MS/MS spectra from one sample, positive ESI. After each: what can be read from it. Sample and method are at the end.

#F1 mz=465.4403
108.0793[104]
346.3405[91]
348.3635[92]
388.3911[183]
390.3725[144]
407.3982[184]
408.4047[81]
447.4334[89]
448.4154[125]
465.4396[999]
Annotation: Tentative composition C29H57N2O2+. RT = 10.4 min

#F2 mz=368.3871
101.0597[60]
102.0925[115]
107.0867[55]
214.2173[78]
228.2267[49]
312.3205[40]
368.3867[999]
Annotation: Tentative composition C24H50NO+. RT = 10.9 min

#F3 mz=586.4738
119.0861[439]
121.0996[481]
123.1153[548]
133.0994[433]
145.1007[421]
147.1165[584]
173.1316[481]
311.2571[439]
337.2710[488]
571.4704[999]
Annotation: Small ions: 173.1316 C13H17+, 147.1165 C11H15+, 145.1007 C11H13+. RT = 10.5 min

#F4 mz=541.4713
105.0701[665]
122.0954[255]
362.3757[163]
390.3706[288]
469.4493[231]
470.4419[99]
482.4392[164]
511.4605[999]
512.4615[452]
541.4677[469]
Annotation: Losses from the precursor: CH2O to 511.4605. Small ions: 122.0954 C8H12N+, 105.0701 C8H9+. RT = 11.4 min

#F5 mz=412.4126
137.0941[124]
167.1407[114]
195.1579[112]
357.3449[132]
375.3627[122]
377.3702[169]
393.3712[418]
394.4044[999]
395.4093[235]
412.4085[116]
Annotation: Tentative composition C26H54NO2+. RT = 10.5 min

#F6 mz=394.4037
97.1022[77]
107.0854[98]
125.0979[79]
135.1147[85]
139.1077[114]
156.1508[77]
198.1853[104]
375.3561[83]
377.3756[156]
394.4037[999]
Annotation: The ion is C26H52NO+. RT = 10.4 min

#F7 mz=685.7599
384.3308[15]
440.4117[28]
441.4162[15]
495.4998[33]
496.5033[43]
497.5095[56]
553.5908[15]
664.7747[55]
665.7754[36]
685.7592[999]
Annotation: Likely inorganic or metal-containing ion. RT = 11.7 min

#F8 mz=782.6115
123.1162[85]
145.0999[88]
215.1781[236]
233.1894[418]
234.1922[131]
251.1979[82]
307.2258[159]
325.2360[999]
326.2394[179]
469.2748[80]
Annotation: Small ions: 145.0999 C11H13+, 123.1162 C9H15+. RT = 11.1 min

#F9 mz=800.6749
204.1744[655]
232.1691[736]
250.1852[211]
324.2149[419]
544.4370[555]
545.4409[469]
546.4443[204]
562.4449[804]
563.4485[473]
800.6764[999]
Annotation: Tentative composition C50H90NO6+. RT = 12.1 min.
Peak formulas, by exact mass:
m/z 204.1744 C14H22N+
m/z 232.1691 C15H22NO+
m/z 324.2149 C18H30NO4+
m/z 544.4370 C34H58NO4+
m/z 545.4409 C34H59NO4+•
m/z 562.4449 C34H60NO5+
m/z 800.6764 C50H90NO6+ precursor

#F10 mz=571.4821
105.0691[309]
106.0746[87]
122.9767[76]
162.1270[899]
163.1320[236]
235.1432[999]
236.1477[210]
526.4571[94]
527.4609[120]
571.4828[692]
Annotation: Small ions: 162.1270 C11H16N+, 105.0691 C8H9+. RT = 11.3 min

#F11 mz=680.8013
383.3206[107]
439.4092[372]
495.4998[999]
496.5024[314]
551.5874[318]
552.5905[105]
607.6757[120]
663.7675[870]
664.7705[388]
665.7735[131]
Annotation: Likely inorganic or metal-containing ion. RT = 11.7 min

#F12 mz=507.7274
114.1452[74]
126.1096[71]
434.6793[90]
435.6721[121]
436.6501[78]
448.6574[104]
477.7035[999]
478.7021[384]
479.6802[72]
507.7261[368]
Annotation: Likely inorganic or metal-containing ion. RT = 11.7 min

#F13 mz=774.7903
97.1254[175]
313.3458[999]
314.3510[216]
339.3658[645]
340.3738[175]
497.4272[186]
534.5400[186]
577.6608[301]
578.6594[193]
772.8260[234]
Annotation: No annotation. RT = 11.8 min

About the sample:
Sample origin: Alcyonacea (coral)
MS platform: maXis 4G
Preparation in this study: Extracts analysed on a maXis 4G Q-TOF mass spectrometer.
Method: maXis 4G, LC-MS/MS
Material: coral extract
Title: SIO coral
Tags: coral
Repository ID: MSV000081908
